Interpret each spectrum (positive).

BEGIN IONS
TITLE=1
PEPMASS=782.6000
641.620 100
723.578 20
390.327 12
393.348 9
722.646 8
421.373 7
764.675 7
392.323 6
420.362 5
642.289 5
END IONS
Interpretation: Best ion formula, uncertain: C45H85NO7P+. A better scan would help confirm this. Estimated probability 0.71. Retention 59.8 min.
Peaks:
393.348 = C22H50O3P+
420.362 = C30H46N+
641.620 = C44H81O2+

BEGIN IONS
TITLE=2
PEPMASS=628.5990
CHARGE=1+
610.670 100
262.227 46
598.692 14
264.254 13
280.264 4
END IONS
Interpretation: Composition C42H78NO2+; not identified further. A better scan would help confirm this. Some main peaks are unassigned, so the spectrum may be mixed. Retention 60.1 min.

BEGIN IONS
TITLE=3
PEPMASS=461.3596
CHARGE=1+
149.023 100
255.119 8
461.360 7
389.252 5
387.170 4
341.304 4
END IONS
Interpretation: C29H49O4+; most likely C29H48O4 as [M+H]+. No structure assigned. Likely class: Benzene and substituted derivatives. A better scan would help confirm this. Estimated probability 0.86. Retention 60.3 min.
Possible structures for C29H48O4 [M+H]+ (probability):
1-O-decyl 2-O-undecyl benzene-1,2-dicarboxylate, CCCCCCCCCCCOC(=O)c1ccccc1C(=O)OCCCCCCCCCC (0.13)
2-henicosoxycarbonylbenzoic acid, CCCCCCCCCCCCCCCCCCCCCOC(=O)c1ccccc1C(=O)O (0.08)
none of these (0.79)
Peaks:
149.023 = C8H5O3+
341.304 = C21H41O3+
461.360 = precursor

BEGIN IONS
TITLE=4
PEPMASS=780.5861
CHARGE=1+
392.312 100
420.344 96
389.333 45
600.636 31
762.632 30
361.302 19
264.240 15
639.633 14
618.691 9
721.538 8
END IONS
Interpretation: Best ion formula, uncertain: C45H83NO7P+. A better scan would help confirm this. Retention 60.7 min.

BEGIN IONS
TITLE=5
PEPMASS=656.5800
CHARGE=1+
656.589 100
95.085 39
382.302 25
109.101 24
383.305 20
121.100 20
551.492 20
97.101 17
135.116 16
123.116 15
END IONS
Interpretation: By mass alone: 135.116 C10H15+, 123.116 C9H15+, 121.100 C9H13+, 109.101 C8H13+, 97.101 C7H13+, 95.085 C7H11+. Retention 60.8 min.

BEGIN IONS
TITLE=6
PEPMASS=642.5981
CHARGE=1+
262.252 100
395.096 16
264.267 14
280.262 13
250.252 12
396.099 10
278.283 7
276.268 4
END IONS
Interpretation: Best ion formula, uncertain: C39H80NO5+. A better scan would help confirm this. Estimated probability 0.82. Retention 61.3 min.
Peaks:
250.252 = C17H32N+
262.252 = C18H32N+
264.267 = C18H34N+
276.268 = C19H34N+
278.283 = C19H36N+
280.262 = C18H34NO+

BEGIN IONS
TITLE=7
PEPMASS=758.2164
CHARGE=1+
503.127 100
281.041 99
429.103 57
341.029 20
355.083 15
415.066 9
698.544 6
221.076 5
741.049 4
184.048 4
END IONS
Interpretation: Reads as siloxane background ion. Estimated probability 0.95. Retention 61.4 min.

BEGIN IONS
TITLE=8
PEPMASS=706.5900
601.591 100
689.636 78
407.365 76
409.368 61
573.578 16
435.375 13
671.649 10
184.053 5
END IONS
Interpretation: Composition C43H80NO6+; not identified further. A better scan would help confirm this. Retention 61.6 min.

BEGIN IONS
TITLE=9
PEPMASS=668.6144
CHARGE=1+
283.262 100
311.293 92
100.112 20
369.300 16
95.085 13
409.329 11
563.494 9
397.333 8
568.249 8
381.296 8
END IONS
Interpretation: Best ion formula, uncertain: C41H82NO5+. Estimated probability 0.85. Retention 61.6 min.
Peaks:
95.085 = C7H11+
283.262 = C18H35O2+
311.293 = C20H39O2+
369.300 = C22H41O4+

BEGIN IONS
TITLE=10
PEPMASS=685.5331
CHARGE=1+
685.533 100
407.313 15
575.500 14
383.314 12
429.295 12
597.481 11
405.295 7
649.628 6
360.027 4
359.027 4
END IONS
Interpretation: C41H74NaO6+; most likely C41H74O6 as [M+Na]+. No structure assigned. Likely class: Glycerolipids. Estimated probability 0.95. Retention 61.7 min.
Peaks:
383.314 = C23H43O4+
405.295 = C23H42NaO4+
429.295 = C25H42NaO4+
597.481 = C37H66NaO4+ (C4H8O2 lost)
685.533 = precursor

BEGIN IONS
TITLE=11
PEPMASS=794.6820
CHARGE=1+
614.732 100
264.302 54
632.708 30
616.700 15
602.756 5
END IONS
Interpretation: Composition C48H92NO7+; not identified further. A better scan would help confirm this. Some main peaks are unassigned, so the spectrum may be mixed. Retention 61.7 min.

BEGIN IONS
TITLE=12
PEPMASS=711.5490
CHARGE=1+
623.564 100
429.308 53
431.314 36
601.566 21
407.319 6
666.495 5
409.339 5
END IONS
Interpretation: Composition C43H76NaO6+; not identified further. A better scan would help confirm this. Retention 61.7 min.

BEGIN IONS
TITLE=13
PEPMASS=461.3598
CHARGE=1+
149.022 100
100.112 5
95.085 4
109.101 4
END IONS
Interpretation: C29H49O4+; most likely C29H48O4 as [M+H]+. No structure assigned. Likely class: Benzene and substituted derivatives. Estimated probability 0.79. Retention 61.8 min.
Possible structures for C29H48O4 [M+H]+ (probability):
1-O-decyl 2-O-undecyl benzene-1,2-dicarboxylate, CCCCCCCCCCCOC(=O)c1ccccc1C(=O)OCCCCCCCCCC (0.20)
2-henicosoxycarbonylbenzoic acid, CCCCCCCCCCCCCCCCCCCCCOC(=O)c1ccccc1C(=O)O (0.07)
none of these (0.73)
Peaks:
95.085 = C7H11+
109.101 = C8H13+
149.022 = C8H5O3+

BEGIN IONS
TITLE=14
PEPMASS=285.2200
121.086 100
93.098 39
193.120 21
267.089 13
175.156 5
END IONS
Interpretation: Composition C20H29O+; not identified further. A better scan would help confirm this. Some main peaks are unassigned, so the spectrum may be mixed. Retention 61.8 min.

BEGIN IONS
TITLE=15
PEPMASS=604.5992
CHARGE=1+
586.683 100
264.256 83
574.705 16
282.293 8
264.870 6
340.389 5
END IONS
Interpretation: Composition C40H78NO2+; not identified further. A better scan would help confirm this. Some main peaks are unassigned, so the spectrum may be mixed. Retention 62.0 min.

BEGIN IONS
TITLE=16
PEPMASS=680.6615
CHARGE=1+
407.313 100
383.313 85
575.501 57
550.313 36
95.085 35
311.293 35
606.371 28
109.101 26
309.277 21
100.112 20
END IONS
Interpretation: By mass alone: 109.101 C8H13+, 100.112 C6H14N+, 95.085 C7H11+. Retention 62.1 min.

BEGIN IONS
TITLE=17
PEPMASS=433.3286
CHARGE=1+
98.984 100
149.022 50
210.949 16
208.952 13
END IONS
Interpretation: Best ion formula, uncertain: C27H45O4+. Some main peaks are unassigned, so the spectrum may be mixed. Retention 62.5 min.

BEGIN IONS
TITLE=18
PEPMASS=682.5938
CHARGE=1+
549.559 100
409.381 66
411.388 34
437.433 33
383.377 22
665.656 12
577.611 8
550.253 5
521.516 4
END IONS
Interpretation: Composition C41H80NO6+; not identified further. A better scan would help confirm this. Retention 62.9 min.

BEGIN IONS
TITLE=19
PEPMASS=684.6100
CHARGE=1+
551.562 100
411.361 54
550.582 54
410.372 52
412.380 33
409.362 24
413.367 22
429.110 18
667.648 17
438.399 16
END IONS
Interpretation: Best ion formula, uncertain: C41H82NO6+. Retention 63.1 min.

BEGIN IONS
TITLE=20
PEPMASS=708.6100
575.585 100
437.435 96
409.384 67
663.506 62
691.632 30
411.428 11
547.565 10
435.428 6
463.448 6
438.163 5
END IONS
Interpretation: Composition C43H82NO6+; not identified further. A better scan would help confirm this. Retention 63.1 min.

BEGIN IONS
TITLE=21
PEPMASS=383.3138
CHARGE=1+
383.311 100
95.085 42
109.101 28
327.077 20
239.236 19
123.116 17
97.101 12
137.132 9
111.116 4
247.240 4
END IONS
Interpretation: By mass alone: 137.132 C10H17+, 123.116 C9H15+, 111.116 C8H15+, 109.101 C8H13+, 97.101 C7H13+, 95.085 C7H11+. Retention 63.4 min.

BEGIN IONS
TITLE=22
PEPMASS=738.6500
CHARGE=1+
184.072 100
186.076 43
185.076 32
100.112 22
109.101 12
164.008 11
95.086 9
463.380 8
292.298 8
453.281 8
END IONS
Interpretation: By mass alone: 109.101 C8H13+, 100.112 C6H14N+, 95.086 C7H11+. Retention 63.4 min.

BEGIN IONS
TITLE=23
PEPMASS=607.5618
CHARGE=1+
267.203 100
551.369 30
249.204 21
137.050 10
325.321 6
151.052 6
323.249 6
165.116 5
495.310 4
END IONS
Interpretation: Composition C39H75O4+; not identified further. A better scan would help confirm this. Retention 63.6 min.

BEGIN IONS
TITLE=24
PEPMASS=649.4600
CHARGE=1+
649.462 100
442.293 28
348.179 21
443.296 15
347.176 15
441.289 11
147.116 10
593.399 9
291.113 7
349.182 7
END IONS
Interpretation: Neutral losses: C4H8 to 593.399. By mass alone: 147.116 C11H15+. Retention 63.6 min.

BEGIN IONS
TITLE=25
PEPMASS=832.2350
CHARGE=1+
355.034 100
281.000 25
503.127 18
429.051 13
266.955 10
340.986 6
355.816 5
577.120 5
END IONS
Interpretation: Reads as siloxane background ion. A better scan would help confirm this. Estimated probability 0.93. Retention 63.6 min.

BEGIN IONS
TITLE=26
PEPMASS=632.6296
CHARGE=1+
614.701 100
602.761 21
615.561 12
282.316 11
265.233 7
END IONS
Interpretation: Best ion formula, uncertain: C42H82NO2+. A better scan would help confirm this. Some main peaks are unassigned, so the spectrum may be mixed. Retention 64.2 min.

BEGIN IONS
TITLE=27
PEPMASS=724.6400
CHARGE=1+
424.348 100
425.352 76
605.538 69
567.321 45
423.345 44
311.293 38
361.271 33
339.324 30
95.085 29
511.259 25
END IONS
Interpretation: Best ion formula, uncertain: C44H86NO6+. Retention 64.4 min.

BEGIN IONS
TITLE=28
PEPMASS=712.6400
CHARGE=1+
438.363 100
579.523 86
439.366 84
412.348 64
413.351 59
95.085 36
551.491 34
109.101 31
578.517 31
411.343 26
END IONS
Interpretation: Best ion formula, uncertain: C43H86NO6+. Retention 64.8 min.

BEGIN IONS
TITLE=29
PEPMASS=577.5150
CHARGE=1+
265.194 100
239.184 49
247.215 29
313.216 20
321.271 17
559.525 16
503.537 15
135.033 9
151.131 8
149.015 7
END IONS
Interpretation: Best ion formula, uncertain: C37H69O4+. A better scan would help confirm this. Retention 65.0 min.

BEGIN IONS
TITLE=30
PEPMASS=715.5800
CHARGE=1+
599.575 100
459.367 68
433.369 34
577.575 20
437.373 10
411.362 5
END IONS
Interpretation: C43H80NaO6+; most likely C43H80O6 as [M+Na]+. No structure assigned. Likely class: Glycerolipids. A better scan would help confirm this. Estimated probability 0.93. Retention 65.0 min.
Peaks:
437.373 = C29H50NaO+
459.367 = C26H51O6+
599.575 = C41H75O2+

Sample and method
Species: Mus musculus
Mass spectrometer: LTQ Orbitrap Velos
Material: lung
Time: 2 days
Method: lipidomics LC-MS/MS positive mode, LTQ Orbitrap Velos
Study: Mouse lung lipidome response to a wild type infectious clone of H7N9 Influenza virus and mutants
